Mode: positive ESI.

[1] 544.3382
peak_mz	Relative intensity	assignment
84.0559	738	C3H6N3+
93.0701	68	C7H9+
107.0857	61	C8H11+
109.0649	43	C7H9O+
110.0716	91	C5H8N3+
124.0871	61	C6H10N3+
208.1449	82	C11H18N3O+
424.2961	78	C26H38N3O2+
484.3177	819	C28H42N3O4+ (C2H4O2 lost)
544.3383	999	C30H46N3O6+ (precursor)
Assignment: C30H46N3O6+; most likely C30H45N3O6 as [M+H]+. No structure assigned. Retention time: 8.6 min.

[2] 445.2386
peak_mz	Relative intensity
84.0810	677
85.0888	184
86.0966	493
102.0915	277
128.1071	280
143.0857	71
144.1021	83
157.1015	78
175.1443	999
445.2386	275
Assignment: Fragments with one fitting formula: 157.1015 C12H13+, 144.1021 C7H14NO2+, 143.0857 C11H11+, 128.1071 C7H14NO+, 102.0915 C5H12NO+, 86.0966 C5H12N+, 84.0810 C5H10N+. Possible markers: 86.0966 (leucine or isoleucine immonium), 84.0810 (lysine or pipecolate immonium). Retention time: 9.0 min.

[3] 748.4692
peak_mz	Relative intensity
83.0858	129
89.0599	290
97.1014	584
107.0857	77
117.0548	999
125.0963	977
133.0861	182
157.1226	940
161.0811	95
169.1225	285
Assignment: Tentative formulas, best first: C34H70NO16+ (100% of fragment height). If right, neutral C34H66O16, [M+NH4]+. If C34H70NO16+: fragment formulas: 169.1225 C10H17O2+, 161.0811 C7H13O4+, 157.1226 C9H17O2+, 133.0861 C6H13O3+, 125.0963 C8H13O+, 117.0548 C5H9O3+, 107.0857 C8H11+, 97.1014 C7H13+, 89.0599 C4H9O2+, 83.0858 C6H11+. Retention time: 9.0 min.

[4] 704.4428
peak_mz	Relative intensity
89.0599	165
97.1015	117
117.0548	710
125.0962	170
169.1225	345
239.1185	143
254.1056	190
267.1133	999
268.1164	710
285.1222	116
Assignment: Fragments with one fitting formula: 169.1225 C10H17O2+, 125.0962 C8H13O+, 117.0548 C5H9O3+, 97.1015 C7H13+, 89.0599 C4H9O2+. Possible markers: 89.0599 (polyethylene glycol unit). Retention time: 9.3 min.

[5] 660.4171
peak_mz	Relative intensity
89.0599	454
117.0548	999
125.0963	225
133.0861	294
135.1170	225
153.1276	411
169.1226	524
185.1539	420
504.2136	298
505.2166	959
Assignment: Fragments with one fitting formula: 169.1226 C10H17O2+, 153.1276 C10H17O+, 135.1170 C10H15+, 133.0861 C6H13O3+, 125.0963 C8H13O+, 117.0548 C5H9O3+, 89.0599 C4H9O2+. Possible markers: 133.0861 (polyethylene glycol unit), 89.0599 (polyethylene glycol unit). Retention time: 9.3 min.

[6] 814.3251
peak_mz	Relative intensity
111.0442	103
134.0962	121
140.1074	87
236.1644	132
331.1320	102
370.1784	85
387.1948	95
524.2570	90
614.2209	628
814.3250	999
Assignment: Fragments with one fitting formula: 140.1074 C8H14NO+, 134.0962 C9H12N+, 111.0442 C6H7O2+. Retention time: 9.4 min.

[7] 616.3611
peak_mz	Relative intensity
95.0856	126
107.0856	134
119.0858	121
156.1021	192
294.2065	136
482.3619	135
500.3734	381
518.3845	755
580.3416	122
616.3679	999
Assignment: Tentative formulas, best first: C31H55NO9P+ (92% of fragment height). If right, neutral C31H54NO9P, [M+H]+. If C31H55NO9P+: assigned ions: 580.3416 C31H51NO7P+, 518.3845 C31H52NO5+, 294.2065 C17H28NO3+, 156.1021 C8H14NO2+, 119.0858 C9H11+, 107.0856 C8H11+, 95.0856 C7H11+. Neutral losses: H3PO4 to 518.3845. Retention time: 9.7 min.

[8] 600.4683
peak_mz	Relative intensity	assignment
87.0443	49	C4H7O2+
89.0599	999	C4H9O2+
101.0599	116	C5H9O2+
117.0548	32
133.0861	739	C6H13O3+
177.1124	191	C8H17O4+
221.1381	31
283.1757	44	C12H27O7+
327.2018	33
371.2281	364	C16H35O9+
Assignment: [M+NH4]+ of C30H62O10; probably Polidocanol, CCCCCCCCCCCCOCCOCCOCCOCCOCCOCCOCCOCCOCCO or a near isomer. Likely class: Organooxygen compounds. Retention time: 9.7 min.
Possible structures for C30H62O10 [M+NH4]+ (probability): Polidocanol, CCCCCCCCCCCCOCCOCCOCCOCCOCCOCCOCCOCCOCCO: 84%; something else: 16%

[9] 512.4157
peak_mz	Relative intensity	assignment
83.0857	36
89.0599	999	C4H9O2+
104.1072	46
107.0856	32
117.0548	120	C5H9O3+
133.0861	712	C6H13O3+
177.1124	182	C8H17O4+
195.1230	57	C8H19O5+
239.1488	49	C10H23O6+
283.1754	812	C12H27O7+
Assignment: C26H58NO8+; most likely C26H54O8 as [M+NH4]+. No structure assigned. Retention time: 9.7 min.
Possible structures for C26H54O8 [M+NH4]+ (probability): CCCCCCCCCCCCC(O)COCCOCCOCCOCCOCCOCCO: 5%; Dodecylheptaglycol, CCCCCCCCCCCCOCCOCCOCCOCCOCCOCCOCCO: 5%; something else: 90%

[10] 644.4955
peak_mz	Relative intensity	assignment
87.0442	72	C4H7O2+
89.0599	999	C4H9O2+
117.0547	652	C5H9O3+
133.0861	725	C6H13O3+
135.1169	251	C10H15+
153.1276	422	C10H17O+
161.0813	63	C7H13O4+
177.1124	157	C8H17O4+
185.1538	382	C11H21O2+
415.2542	200	C18H39O10+
Assignment: C32H70NO11+; most likely C32H66O11 as [M+NH4]+. No structure assigned. Retention time: 9.7 min.
Possible structures for C32H66O11 [M+NH4]+ (probability): CCCCCCCCCCCCOCCOCCOCCOCCOCCOCCOCCOCCOCCOCCO: 38%; something else: 62%

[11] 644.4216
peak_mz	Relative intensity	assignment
87.0443	73	C4H7O2+
89.0599	999	C4H9O2+
117.0547	431	C5H9O3+
133.0860	734	C6H13O3+
135.1169	164	C10H15+
153.1275	284	C10H17O+
161.0813	52	C7H13O4+
177.1123	170	C8H17O4+
185.1538	286	C11H21O2+
415.2542	213	C18H39O10+
Assignment: Tentative composition C30H62NO13+. Retention time: 9.7 min.

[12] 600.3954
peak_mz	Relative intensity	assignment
87.0443	56	C4H7O2+
89.0598	999	C4H9O2+
117.0547	388	C5H9O3+
133.0860	719	C6H13O3+
135.1169	161	C10H15+
153.1275	267	C10H17O+
177.1123	213	C8H17O4+
185.1538	292	C11H21O2+
283.1754	47	C12H27O7+
371.2279	358	C16H35O9+
Assignment: C28H58NO12+; most likely C28H54O12 as [M+NH4]+. No structure assigned. A better scan would help confirm this. Retention time: 9.8 min.

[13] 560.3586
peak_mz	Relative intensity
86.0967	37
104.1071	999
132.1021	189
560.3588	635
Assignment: Tentative formulas, best first: C32H50NO7+ (100% of fragment height). Fragments with one fitting formula: 132.1021 C6H14NO2+, 104.1071 C5H14NO+. Possible markers: 104.1071 (choline). Retention time: 9.8 min.

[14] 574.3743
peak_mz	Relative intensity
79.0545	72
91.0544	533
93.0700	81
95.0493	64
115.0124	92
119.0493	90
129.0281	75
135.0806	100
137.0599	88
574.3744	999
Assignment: Fragments with one fitting formula: 137.0599 C8H9O2+, 135.0806 C9H11O+, 95.0493 C6H7O+, 93.0700 C7H9+, 91.0544 C7H7+, 79.0545 C6H7+. Possible markers: 91.0544 (benzyl or tropylium). Retention time: 9.9 min.

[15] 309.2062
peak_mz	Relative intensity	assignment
81.0701	118	C6H9+
111.0442	143	C6H7O2+
137.0599	999	C8H9O2+
161.0962	90	C11H13O+
175.1119	80	C12H15O+
203.1797	101	C15H23+
231.1746	173	C16H23O+ (C2H6O3 lost)
249.1853	142	C16H25O2+ (C2H4O2 lost)
277.1800	668	C17H25O3+ (CH4O lost)
295.1907	221	C17H27O4+ (CH2 lost)
Assignment: C18H29O4+; most likely C18H28O4 as [M+H]+. No structure assigned. Retention time: 9.9 min.

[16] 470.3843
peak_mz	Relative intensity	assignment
81.0701	848	C6H9+
95.0857	840	C7H11+
107.0857	646	C8H11+
109.1014	787	C8H13+
133.1012	517	C10H13+
137.1327	712	C10H17+
155.1432	717	C10H19O+
169.0861	568	C9H13O3+
213.1117	696	C11H17O4+
403.2487	999
Assignment: C27H52NO5+; most likely C27H48O5 as [M+NH4]+. No structure assigned. A better scan would help confirm this. Retention time: 10.0 min.

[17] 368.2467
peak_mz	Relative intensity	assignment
81.0702	233	C6H9+
93.0700	218	C7H9+
95.0857	214	C7H11+
107.0857	174	C8H11+
119.0857	167	C9H11+
121.1012	185	C9H13+
133.1014	164	C10H13+
154.0171	433	C3H8NO4S+
288.2900	999	C17H38NO2+ (SO3 lost)
333.2790	281
Assignment: C17H38NO5S+; most likely C17H37NO5S as [M+H]+. No structure assigned. Retention time: 10.1 min.

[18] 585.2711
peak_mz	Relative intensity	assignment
89.0599	279
133.0861	197
134.0895	49
327.2016	70
328.2053	71
453.2292	50	C28H29N4O2+
497.2914	60	C31H37N4O2+ (C2O4 lost)
505.2604	107
541.2816	999	C32H37N4O4+ (CO2 lost)
585.2701	403	C33H37N4O6+ (precursor)
Assignment: C33H37N4O6+; most likely C33H36N4O6 as [M+H]+. No structure assigned. Retention time: 10.3 min.

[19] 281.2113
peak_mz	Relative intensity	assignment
79.0545	168	C6H7+
81.0701	184	C6H9+
93.0700	231	C7H9+
95.0857	495	C7H11+
107.0857	257	C8H11+
121.1013	254	C9H13+
123.0806	625	C8H11O+
133.1013	361	C10H13+
135.1169	174	C10H15+
249.1852	999	C16H25O2+ (CH4O lost)
Assignment: Tentatively the lipid FA 16:3;O methyl ester (C17H28O3, [M+H]+). Retention time: 10.5 min.

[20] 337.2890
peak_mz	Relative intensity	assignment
81.0701	205	C6H9+
95.0856	283	C7H11+
107.0856	225	C8H11+
109.1012	244	C8H13+
119.0856	205	C9H11+
121.1010	192	C9H13+
145.1013	183	C11H13+
147.1170	218	C11H15+
281.2263	285	C21H29+ (C4H8 lost)
337.2895	999	C25H37+ (precursor)
Assignment: Tentative composition C25H37+. Retention time: 11.2 min.

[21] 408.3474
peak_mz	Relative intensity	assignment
85.1013	53	C6H13+
89.0598	309
133.0861	136
133.1010	49	C10H13+
191.1435	53	C13H19O+
195.1229	137
303.2683	139	C21H35O+
331.2635	999	C22H35O2+ (C3H11NO lost)
363.2898	170	C23H39O3+ (C2H7N lost)
391.3431	66
Assignment: Tentative composition C25H46NO3+. Retention time: 11.2 min.

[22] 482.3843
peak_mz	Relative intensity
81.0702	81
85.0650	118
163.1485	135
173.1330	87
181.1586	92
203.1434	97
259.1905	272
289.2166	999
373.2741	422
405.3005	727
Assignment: Tentative composition C28H52NO5+. This ion alone may not settle the call. Much of the strong signal is not assigned to this ion. Retention time: 11.5 min.

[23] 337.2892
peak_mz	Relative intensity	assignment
93.0700	200	C7H9+
95.0855	249	C7H11+
107.0857	259	C8H11+
109.1012	282	C8H13+
121.1016	236	C9H13+
133.1016	219	C10H13+
145.1012	253	C11H13+
147.1168	234	C11H15+
281.2257	224	C21H29+ (C4H8 lost)
337.2892	999	C25H37+ (precursor)
Assignment: Tentative composition C25H37+. Retention time: 11.8 min.

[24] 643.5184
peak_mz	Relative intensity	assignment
79.0543	87	C6H7+
81.0702	155	C6H9+
83.0859	77	C6H11+
91.0542	89	C7H7+
95.0856	166	C7H11+
109.1016	90	C8H13+
262.2534	691	C18H32N+
280.2640	350	C18H34NO+
500.4838	999	C34H62NO+
518.4932	939	C34H64NO2+
Assignment: [M+H]+ of C36H71N2O5P; a weak lead is CCCCCCCCCC=CCCC=CC(O)C(COP(=O)(O)CCN)NC(=O)CCCCCCCCCCCCCCC or something close to it. Retention time: 13.0 min.
Possible structures for C36H71N2O5P [M+H]+ (probability): CCCCCCCCCC=CCCC=CC(O)C(COP(=O)(O)CCN)NC(=O)CCCCCCCCCCCCCCC: 56%; something else: 44%

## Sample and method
Source given for the study: Ocean Environmental Samples
Instrument: Q Exactive
Method: Q Exactive
Project: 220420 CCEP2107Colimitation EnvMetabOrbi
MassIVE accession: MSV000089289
